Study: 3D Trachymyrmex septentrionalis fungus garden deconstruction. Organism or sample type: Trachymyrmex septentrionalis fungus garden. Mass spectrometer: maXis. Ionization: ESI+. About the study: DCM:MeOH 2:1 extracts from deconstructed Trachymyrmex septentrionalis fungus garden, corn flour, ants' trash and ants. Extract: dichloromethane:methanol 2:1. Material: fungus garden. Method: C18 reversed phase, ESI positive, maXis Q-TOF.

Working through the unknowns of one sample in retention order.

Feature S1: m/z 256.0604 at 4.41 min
120.045   12 "C7H6NO+ (loss of C7H4O3)"
158.063   36
159.064   14
162.027   8
164.043   11
173.064   12
182.062   8
186.056   12 "C11H8NO2+ (loss of C3H2O2)"
194.057   7
199.064   10
200.082   8
212.072   100 "C13H10NO2+ (loss of CO2)"
213.070   9
227.060   9
228.068   29 "C13H10NO3+ (loss of CO)"
229.062   11
230.079   8
256.060   36
Assignment: C14H10NO4+; most likely C14H9NO4 as [M+H]+. No structure assigned. Estimated probability 0.82.
Chance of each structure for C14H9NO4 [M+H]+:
  9H-carbazole-3,6-dicarboxylic acid, O=C(O)c1ccc2[nH]c3ccc(C(=O)O)cc3c2c1 (0.14)
  other (0.86)

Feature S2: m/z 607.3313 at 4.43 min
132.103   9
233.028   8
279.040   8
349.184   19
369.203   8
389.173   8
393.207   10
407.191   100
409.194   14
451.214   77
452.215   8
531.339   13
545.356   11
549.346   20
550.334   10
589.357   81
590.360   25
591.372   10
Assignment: By mass alone: 132.103 C6H14NO2+.

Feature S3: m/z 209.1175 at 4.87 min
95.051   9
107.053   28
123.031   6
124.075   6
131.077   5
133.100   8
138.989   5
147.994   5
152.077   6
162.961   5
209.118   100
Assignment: Ion formula probably C12H17O3+.

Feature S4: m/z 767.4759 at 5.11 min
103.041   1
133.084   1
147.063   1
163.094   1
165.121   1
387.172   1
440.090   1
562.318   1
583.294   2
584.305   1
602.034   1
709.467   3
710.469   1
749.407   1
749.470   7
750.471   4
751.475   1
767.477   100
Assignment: Losses from the precursor: H2O to 749.470.

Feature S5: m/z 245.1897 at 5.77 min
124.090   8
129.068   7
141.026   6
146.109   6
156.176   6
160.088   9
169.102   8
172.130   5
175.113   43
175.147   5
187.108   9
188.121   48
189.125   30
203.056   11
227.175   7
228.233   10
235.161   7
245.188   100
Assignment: No confident match or formula.

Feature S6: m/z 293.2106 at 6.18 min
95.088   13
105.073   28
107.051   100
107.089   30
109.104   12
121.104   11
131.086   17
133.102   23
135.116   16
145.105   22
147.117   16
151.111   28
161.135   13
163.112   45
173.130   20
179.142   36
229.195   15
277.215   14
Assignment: Ion formula probably C18H29O3+. This scan alone may not settle the call. Some main peaks are unassigned, so the spectrum may be mixed.

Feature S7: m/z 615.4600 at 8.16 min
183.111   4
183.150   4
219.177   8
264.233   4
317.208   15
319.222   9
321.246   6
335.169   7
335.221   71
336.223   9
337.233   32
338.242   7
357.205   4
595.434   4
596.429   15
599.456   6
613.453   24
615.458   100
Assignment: Ion formula probably C36H64NaO6+.

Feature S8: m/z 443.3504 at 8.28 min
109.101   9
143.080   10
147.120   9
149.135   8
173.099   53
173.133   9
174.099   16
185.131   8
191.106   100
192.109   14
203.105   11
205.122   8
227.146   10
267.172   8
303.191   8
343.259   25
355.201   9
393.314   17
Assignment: C29H47O3+; most likely C29H46O3 as [M+H]+. No structure assigned.

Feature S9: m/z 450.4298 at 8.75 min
99.085   7
139.115   4
165.128   4
180.138   7
191.170   4
200.239   11 "C13H30N+"
284.332   9 "C19H42N+ (loss of C10H14O2)"
286.311   23 "C18H40NO+ (loss of C11H16O)"
320.327   4
332.330   9 "C23H42N+ (loss of C6H14O2)"
333.333   6
334.346   100 "C23H44N+ (loss of C6H12O2)"
335.345   20
336.344   4
404.424   5
432.422   28 "C29H54NO+ (loss of H2O)"
433.428   5
450.423   16
Assignment: Ion formula probably C29H56NO2+. Estimated probability 0.82.

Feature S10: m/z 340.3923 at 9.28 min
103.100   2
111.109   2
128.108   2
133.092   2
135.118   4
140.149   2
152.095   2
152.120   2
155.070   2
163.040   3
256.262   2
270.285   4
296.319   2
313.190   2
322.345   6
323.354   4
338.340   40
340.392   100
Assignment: By mass alone: 135.118 C10H15+, 128.108 C7H14NO+.
